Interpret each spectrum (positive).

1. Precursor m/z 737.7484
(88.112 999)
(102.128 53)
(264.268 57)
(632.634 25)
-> Tentative formulas, best first: C47H97N2O3+, score 0.85. If right, neutral C47H96N2O3, [M+H]+. If C47H97N2O3+: peaks explained: 102.128 C6H16N+, 88.112 C5H14N+. It comes off at 14.1 min. Collision energy 25.

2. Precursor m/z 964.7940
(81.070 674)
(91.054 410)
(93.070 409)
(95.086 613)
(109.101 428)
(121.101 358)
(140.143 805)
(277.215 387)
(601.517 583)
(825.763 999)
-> Tentative composition C59H107NNaO7+. This ion alone may not settle the call. Estimated probability 0.80. It comes off at 14.1 min. Collision energy 25.
Peak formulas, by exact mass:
601.517: C37H70NaO4+
277.215: C16H30NaO2+
140.143: C9H18N+
121.101: C9H13+
109.101: C8H13+
95.086: C7H11+
93.070: C7H9+
91.054: C7H7+
81.070: C6H9+

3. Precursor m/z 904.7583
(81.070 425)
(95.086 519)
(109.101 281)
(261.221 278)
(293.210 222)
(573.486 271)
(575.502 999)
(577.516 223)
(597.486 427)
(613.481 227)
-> Tentative composition C55H102NO8+. It comes off at 14.0 min. Collision energy 25.
Peak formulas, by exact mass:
575.502: C37H67O4+
293.210: C18H29O3+
261.221: C18H29O+
109.101: C8H13+
95.086: C7H11+
81.070: C6H9+

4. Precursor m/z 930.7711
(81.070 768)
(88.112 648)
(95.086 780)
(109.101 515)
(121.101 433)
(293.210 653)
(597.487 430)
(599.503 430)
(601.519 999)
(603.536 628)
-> Tentative composition C57H104NO8+. Estimated probability 0.80. It comes off at 14.1 min. Collision energy 25.
Peak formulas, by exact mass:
603.536: C39H71O4+
601.519: C39H69O4+
599.503: C39H67O4+
597.487: C39H65O4+
121.101: C9H13+
109.101: C8H13+
95.086: C7H11+
81.070: C6H9+

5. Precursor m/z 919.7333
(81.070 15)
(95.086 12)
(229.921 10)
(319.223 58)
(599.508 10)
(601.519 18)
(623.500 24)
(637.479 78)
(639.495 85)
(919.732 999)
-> Tentative composition C57H100NaO7+. It comes off at 14.1 min. Collision energy 25.
Peak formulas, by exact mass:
919.732: C57H100NaO7+ precursor
639.495: C39H68NaO5+
637.479: C39H66NaO5+
623.500: C39H68NaO4+
95.086: C7H11+
81.070: C6H9+

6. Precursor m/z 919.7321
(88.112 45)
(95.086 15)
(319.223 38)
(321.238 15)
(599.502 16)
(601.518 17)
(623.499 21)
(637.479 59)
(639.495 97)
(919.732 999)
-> Tentative composition C57H100NaO7+. It comes off at 13.9 min. Collision energy 25.
Peak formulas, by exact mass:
919.732: C57H100NaO7+ precursor
639.495: C39H68NaO5+
637.479: C39H66NaO5+
623.499: C39H68NaO4+
95.086: C7H11+

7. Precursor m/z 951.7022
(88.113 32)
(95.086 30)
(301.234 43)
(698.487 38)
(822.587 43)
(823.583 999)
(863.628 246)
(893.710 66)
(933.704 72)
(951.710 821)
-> Tentative composition C57H100KO8+. It comes off at 14.0 min. Collision energy 25.
Peak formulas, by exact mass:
951.710: C57H100KO8+ precursor
823.583: C49H84KO7+

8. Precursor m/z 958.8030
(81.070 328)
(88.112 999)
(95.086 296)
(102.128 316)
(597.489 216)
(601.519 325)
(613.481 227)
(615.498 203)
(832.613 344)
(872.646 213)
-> Small ions: 102.128 C6H16N+, 95.086 C7H11+, 88.112 C5H14N+, 81.070 C6H9+. It comes off at 13.8 min. Collision energy 25.

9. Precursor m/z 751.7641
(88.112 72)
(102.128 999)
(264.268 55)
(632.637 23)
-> Small ions: 102.128 C6H16N+, 88.112 C5H14N+. Tentative formulas, best first: C48H99N2O3+, score 0.44. It comes off at 14.2 min. Collision energy 25.

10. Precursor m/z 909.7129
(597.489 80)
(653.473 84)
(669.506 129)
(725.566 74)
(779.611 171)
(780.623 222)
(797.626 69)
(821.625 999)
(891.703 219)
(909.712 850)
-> Tentative composition C55H98NaO8+. It comes off at 13.7 min. Collision energy 25.
Peak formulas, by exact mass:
909.712: C55H98NaO8+ precursor
891.703: C55H96NaO7+ (H2O lost)
821.625: C50H86NaO7+ (C5H12O lost)
797.626: C48H86NaO7+
780.623: C48H85NaO6+•
669.506: C40H70NaO6+

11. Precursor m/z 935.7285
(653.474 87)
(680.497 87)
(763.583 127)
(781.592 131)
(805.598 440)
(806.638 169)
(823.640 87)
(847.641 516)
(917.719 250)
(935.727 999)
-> Tentative composition C57H100NaO8+. It comes off at 13.8 min. Collision energy 25.
Peak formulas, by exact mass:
935.727: C57H100NaO8+ precursor
917.719: C57H98NaO7+ (H2O lost)
847.641: C52H88NaO7+ (C5H12O lost)
823.640: C50H88NaO7+
806.638: C50H87NaO6+•
805.598: C49H82NaO7+
763.583: C47H80NaO6+
680.497: C41H69NaO6+•
653.474: C39H66NaO6+

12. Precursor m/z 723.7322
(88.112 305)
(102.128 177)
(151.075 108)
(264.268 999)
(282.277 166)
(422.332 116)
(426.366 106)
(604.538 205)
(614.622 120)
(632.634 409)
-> Tentative composition C46H95N2O3+. Estimated probability 0.64. It comes off at 14.2 min. Collision energy 25.
Peak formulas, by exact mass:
264.268: C18H34N+
151.075: C9H11O2+
102.128: C6H16N+
88.112: C5H14N+

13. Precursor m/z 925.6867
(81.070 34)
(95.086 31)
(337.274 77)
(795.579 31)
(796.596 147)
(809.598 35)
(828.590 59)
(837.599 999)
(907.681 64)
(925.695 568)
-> Tentative composition C55H98KO8+. It comes off at 13.8 min. Collision energy 25.
Peak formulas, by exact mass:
925.695: C55H98KO8+ precursor
907.681: C55H96KO7+ (H2O lost)
837.599: C50H86KO7+ (C5H12O lost)
796.596: C48H85KO6+•
337.274: C21H37O3+

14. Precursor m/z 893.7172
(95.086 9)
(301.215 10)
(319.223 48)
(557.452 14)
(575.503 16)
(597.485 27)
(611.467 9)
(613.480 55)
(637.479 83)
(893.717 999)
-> Small ions: 95.086 C7H11+. It comes off at 14.1 min. Collision energy 25.

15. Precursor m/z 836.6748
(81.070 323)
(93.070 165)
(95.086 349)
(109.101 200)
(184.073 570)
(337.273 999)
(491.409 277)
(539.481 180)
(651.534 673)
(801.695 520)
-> Small ions: 109.101 C8H13+, 95.086 C7H11+, 93.070 C7H9+, 81.070 C6H9+. It comes off at 14.1 min. Collision energy 25.

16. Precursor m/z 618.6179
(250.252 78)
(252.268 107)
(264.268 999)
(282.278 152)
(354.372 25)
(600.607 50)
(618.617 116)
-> The ion is C41H80NO2+. It comes off at 13.7 min. Collision energy 25.

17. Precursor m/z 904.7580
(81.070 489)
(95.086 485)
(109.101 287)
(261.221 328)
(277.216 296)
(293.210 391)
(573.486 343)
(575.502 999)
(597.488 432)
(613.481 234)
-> Tentative composition C55H102NO8+. It comes off at 13.9 min. Collision energy 25.
Peak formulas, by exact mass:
575.502: C37H67O4+
293.210: C18H29O3+
277.216: C18H29O2+
261.221: C18H29O+
109.101: C8H13+
95.086: C7H11+
81.070: C6H9+

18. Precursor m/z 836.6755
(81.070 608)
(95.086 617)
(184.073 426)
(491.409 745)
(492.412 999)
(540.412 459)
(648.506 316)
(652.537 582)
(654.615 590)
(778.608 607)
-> Small ions: 95.086 C7H11+, 81.070 C6H9+. It comes off at 13.9 min. Collision energy 25.

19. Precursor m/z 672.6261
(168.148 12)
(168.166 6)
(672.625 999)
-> The ion is C42H83NNaO3+. This ion alone may not settle the call. It comes off at 14.1 min. Collision energy 25.

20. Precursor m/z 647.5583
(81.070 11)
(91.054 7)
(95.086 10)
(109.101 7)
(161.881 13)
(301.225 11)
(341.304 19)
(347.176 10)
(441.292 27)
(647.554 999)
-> Small ions: 109.101 C8H13+, 95.086 C7H11+, 91.054 C7H7+, 81.070 C6H9+. Often a marker: 91.054 (benzyl or tropylium); isomers are possible. It comes off at 14.1 min. Collision energy 25.

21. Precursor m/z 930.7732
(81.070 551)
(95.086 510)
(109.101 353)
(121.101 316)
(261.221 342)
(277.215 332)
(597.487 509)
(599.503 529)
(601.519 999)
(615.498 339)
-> Tentative composition C57H104NO8+. It comes off at 13.9 min. Collision energy 25.
Peak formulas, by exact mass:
615.498: C39H67O5+
601.519: C39H69O4+
599.503: C39H67O4+
597.487: C39H65O4+
261.221: C18H29O+
121.101: C9H13+
109.101: C8H13+
95.086: C7H11+
81.070: C6H9+

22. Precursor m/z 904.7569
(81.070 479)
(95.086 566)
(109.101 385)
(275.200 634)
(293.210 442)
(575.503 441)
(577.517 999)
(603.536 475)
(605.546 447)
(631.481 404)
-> The ion is C55H102NO8+. Estimated probability 0.98. It comes off at 14.2 min. Collision energy 25.
Peak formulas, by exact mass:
631.481: C38H65NO6+•
603.536: C39H71O4+
575.503: C37H67O4+
109.101: C8H13+
95.086: C7H11+
81.070: C6H9+

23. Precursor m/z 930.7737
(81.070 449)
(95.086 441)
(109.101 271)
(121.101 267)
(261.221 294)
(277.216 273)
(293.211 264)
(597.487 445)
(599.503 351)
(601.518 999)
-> Tentative composition C57H104NO8+. It comes off at 14.0 min. Collision energy 25.
Peak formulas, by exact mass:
601.518: C39H69O4+
599.503: C39H67O4+
597.487: C39H65O4+
293.211: C18H29O3+
277.216: C18H29O2+
261.221: C18H29O+
121.101: C9H13+
109.101: C8H13+
95.086: C7H11+
81.070: C6H9+

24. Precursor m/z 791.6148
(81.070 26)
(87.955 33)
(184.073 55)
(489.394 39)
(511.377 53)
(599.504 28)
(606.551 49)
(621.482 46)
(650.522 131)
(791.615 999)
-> Small ions: 81.070 C6H9+. It comes off at 14.1 min. Collision energy 25.

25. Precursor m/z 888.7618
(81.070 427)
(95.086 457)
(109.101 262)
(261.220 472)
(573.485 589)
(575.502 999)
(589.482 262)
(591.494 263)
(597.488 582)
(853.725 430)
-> Tentative composition C55H102NO7+. It comes off at 13.8 min. Collision energy 25.
Peak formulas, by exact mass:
589.482: C37H65O5+
575.502: C37H67O4+
109.101: C8H13+
95.086: C7H11+
81.070: C6H9+

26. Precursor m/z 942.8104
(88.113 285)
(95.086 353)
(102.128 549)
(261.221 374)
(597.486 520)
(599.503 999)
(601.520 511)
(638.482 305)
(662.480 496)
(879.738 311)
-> Small ions: 102.128 C6H16N+, 95.086 C7H11+, 88.113 C5H14N+. It comes off at 13.9 min. Collision energy 25.

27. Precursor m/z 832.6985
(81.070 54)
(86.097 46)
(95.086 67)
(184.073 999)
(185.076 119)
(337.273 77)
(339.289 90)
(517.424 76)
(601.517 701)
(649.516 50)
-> Small ions: 95.086 C7H11+, 81.070 C6H9+. It comes off at 13.7 min. Collision energy 25.

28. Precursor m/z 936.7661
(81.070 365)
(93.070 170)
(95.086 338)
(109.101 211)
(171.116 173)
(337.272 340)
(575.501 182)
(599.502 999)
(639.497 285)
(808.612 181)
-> Small ions: 109.101 C8H13+, 95.086 C7H11+, 93.070 C7H9+, 81.070 C6H9+. It comes off at 14.2 min. Collision energy 25.

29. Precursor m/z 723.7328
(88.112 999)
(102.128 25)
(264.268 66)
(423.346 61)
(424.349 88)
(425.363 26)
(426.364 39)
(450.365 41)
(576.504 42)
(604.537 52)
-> Small ions: 88.112 C5H14N+. Tentative formulas, best first: C46H95N2O3+, score 0.38. It comes off at 13.9 min. Collision energy 25.

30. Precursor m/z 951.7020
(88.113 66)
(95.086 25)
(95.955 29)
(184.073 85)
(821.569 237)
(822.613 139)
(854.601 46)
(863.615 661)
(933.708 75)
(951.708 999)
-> Tentative composition C57H100KO8+. It comes off at 13.8 min. Collision energy 25.
Peak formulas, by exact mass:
951.708: C57H100KO8+ precursor
863.615: C52H88KO7+ (C5H12O lost)
822.613: C50H87KO6+•
821.569: C49H82KO7+
184.073: C9H12O4+•

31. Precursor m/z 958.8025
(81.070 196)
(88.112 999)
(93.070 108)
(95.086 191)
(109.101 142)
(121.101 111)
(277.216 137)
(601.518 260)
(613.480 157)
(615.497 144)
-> Small ions: 121.101 C9H13+, 109.101 C8H13+, 95.086 C7H11+, 93.070 C7H9+, 88.112 C5H14N+, 81.070 C6H9+. It comes off at 14.0 min. Collision energy 25.

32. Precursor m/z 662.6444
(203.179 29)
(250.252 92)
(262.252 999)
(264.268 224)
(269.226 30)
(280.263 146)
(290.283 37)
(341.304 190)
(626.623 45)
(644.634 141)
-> Tentatively the lipid Cer 43:2;O2 (C43H83NO3, [M+H]+). Estimated probability 0.66. It comes off at 13.9 min. Collision energy 25.
Peak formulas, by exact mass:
644.634: C43H82NO2+ (H2O lost)
626.623: C43H80NO+ (2 H2O lost)
341.304: C21H41O3+
280.263: C18H34NO+
264.268: C18H34N+
262.252: C18H32N+
250.252: C17H32N+

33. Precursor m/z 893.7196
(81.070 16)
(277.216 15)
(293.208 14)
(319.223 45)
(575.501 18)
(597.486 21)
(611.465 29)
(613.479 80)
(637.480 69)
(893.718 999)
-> Tentative composition C55H98NaO7+. It comes off at 13.9 min. Collision energy 25.
Peak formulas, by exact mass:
893.718: C55H98NaO7+ precursor
637.480: C39H66NaO5+
613.479: C37H66NaO5+
611.465: C37H64NaO5+
575.501: C35H68NaO4+
277.216: C18H29O2+
81.070: C6H9+

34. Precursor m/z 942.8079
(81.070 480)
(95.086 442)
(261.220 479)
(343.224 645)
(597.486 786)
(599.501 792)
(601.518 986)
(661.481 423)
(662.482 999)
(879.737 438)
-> Tentative composition C59H108NO7+. This scan alone may not settle the call. It comes off at 14.2 min. Collision energy 25.

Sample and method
Sample origin: Mus musculus
MS platform: Thermo Q Exactive Plus Orbitrap
Method: positive mode, reversed phase C18
Material: liver
Treatment: 24 h fasting, no NAC
Genotype: wild type
Sample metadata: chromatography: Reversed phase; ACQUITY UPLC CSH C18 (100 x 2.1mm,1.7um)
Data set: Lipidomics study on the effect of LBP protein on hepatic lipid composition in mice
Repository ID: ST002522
